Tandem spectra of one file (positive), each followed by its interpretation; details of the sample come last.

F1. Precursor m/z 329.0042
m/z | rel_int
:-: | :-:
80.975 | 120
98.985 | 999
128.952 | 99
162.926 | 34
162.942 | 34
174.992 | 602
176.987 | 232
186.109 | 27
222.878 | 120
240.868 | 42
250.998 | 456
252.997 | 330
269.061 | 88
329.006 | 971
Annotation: Likely formula C10H14N2O4S2 ([M+K]+, ion C10H14KN2O4S2+). A better scan would help confirm this. Confidence 0.82. RT = 0.2 min.
Assigned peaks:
329.006 precursor
174.992 C6H4KN2O2+
98.985 C2H4KO2+
80.975 C2H2KO+

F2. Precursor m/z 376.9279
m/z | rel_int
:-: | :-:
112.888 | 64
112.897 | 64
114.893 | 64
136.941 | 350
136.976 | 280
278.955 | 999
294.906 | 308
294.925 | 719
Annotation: Reads as inorganic or metal-containing ion. Confidence 0.80. RT = 0.4 min

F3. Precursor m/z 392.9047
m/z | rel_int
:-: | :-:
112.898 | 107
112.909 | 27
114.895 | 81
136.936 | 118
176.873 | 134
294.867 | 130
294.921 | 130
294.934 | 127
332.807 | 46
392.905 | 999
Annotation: Reads as inorganic or metal-containing ion. Confidence 0.80. RT = 0.4 min

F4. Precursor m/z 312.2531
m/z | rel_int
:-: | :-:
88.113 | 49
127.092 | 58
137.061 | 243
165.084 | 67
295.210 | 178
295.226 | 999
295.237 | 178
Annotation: Tentative composition C18H34NO3+. A better scan would help confirm this. Confidence 0.68. RT = 1.2 min.
Assigned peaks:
295.226 C18H31O3+
137.061 C8H9O2+
88.113 C5H14N+

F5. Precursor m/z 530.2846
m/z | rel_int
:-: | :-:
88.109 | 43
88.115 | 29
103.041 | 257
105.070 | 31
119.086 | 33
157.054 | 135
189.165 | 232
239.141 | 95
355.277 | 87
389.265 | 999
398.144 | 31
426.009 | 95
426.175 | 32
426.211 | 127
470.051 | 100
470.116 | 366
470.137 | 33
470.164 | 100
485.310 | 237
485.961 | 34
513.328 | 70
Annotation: Tentative composition C26H45NO8P+. RT = 1.4 min.
Assigned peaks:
239.141 C10H24O4P+
189.165 C14H21+

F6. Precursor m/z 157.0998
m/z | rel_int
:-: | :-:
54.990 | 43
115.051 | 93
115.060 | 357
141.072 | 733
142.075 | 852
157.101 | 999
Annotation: Tentative composition C12H13+. RT = 1.5 min

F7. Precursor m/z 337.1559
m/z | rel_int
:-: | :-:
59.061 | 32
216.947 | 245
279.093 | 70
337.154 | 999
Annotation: Tentative composition C23H22NaO+. This ion alone may not settle the call. RT = 1.5 min

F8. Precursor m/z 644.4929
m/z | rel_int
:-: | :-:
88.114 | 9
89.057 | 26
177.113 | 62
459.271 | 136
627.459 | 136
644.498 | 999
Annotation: The ion is C32H70NO11+. A better scan would help confirm this. RT = 1.6 min

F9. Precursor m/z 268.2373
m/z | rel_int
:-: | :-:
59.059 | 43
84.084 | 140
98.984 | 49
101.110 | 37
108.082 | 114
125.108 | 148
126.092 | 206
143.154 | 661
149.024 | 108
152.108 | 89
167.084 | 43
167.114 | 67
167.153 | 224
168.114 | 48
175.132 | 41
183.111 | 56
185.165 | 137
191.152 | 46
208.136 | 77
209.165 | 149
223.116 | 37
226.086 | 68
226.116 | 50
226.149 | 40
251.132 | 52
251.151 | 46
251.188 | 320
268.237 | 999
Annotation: Precursor loses C3H9N to 209.165. Fragments with one fitting formula: 143.154 C8H19N2+, 125.108 C7H13N2+. RT = 1.6 min

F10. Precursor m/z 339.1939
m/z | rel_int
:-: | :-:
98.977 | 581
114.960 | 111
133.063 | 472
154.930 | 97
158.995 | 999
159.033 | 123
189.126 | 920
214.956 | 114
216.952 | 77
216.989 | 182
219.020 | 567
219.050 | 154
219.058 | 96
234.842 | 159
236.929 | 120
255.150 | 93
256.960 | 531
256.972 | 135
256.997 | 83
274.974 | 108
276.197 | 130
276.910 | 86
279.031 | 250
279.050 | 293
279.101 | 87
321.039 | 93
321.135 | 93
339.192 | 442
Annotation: The ion is C22H27O3+. A better scan would help confirm this. Much of the strong signal is not assigned to this ion. RT = 1.6 min

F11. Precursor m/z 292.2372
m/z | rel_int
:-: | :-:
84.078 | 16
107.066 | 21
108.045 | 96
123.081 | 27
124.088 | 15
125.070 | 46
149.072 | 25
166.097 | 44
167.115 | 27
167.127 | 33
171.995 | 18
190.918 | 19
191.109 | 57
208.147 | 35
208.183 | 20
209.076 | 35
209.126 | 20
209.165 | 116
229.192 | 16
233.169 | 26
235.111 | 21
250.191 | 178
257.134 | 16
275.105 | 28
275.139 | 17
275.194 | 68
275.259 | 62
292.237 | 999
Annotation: Precursor loses C3H6 to 250.191. Formula candidates: C17H30N3O+ (42% of fragment height). RT = 1.6 min

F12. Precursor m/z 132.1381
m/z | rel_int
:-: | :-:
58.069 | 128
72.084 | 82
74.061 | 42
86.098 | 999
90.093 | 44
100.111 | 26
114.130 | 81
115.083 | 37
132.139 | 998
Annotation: The ion is C7H18NO+. A better scan would help confirm this. Much of the strong signal is not assigned to this ion. RT = 1.7 min

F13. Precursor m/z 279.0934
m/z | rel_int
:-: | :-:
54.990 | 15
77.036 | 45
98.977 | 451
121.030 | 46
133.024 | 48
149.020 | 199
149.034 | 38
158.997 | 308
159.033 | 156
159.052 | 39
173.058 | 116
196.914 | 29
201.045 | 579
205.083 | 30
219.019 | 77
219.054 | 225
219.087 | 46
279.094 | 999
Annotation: [M+H]+ of C18H15OP; probably Triphenylphosphine oxide, O=P(c1ccccc1)(c1ccccc1)c1ccccc1 or a near isomer. RT = 1.7 min

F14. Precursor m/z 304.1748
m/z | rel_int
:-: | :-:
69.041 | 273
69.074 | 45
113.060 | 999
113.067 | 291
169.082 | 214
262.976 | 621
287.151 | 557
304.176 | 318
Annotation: Tentatively C=C(C)C(=O)OCCOCCOCCOC(=O)C(=C)C (C14H22O6, [M+NH4]+). Confidence 0.59. RT = 1.7 min.
Assigned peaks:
304.176 precursor
287.151 C14H23O6+
113.060 C6H9O2+

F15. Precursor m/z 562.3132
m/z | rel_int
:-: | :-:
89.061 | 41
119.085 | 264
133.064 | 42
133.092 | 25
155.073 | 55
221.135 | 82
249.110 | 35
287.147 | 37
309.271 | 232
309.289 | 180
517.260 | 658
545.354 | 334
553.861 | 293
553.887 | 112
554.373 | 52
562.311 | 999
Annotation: Precursor loses C2H7N to 517.260. Fragments with one fitting formula: 89.061 C4H9O2+. RT = 1.9 min

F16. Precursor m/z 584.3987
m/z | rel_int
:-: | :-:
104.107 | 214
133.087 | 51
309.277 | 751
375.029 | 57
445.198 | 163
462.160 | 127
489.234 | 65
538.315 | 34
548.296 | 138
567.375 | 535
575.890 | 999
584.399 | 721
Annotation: Precursor loses NH3 to 567.375. Fragments with one fitting formula: 104.107 C5H14NO+. Possible markers: 104.107 (choline). RT = 1.9 min

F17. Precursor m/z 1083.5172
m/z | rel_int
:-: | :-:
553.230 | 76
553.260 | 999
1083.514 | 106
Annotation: Tentative composition C66H76NaO12+. This ion alone may not settle the call. Much of the strong signal is not assigned to this ion. RT = 2.2 min

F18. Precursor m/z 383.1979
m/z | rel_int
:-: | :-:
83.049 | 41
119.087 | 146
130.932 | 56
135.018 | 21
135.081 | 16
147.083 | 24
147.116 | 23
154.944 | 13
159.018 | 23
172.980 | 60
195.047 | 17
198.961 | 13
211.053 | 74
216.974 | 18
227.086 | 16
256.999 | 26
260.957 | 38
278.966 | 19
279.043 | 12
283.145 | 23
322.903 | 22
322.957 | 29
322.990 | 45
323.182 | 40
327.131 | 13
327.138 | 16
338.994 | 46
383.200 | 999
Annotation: Precursor loses C4H8 to 327.138. Fragments with one fitting formula: 119.087 C9H11+. RT = 2.3 min

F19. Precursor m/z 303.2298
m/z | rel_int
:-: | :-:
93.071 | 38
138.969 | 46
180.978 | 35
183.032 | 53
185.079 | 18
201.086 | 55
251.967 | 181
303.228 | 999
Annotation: Tentative composition C18H32NaO2+. This ion alone may not settle the call. RT = 2.4 min

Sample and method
Species: Homo sapiens
Run details: time: 7 days; dose: 1 uM; material: white adipose tissue; method: positive ion mode
Study: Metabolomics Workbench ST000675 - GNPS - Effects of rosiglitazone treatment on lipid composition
Tags: Metabolomics Workbench, ST000675, MS analysis
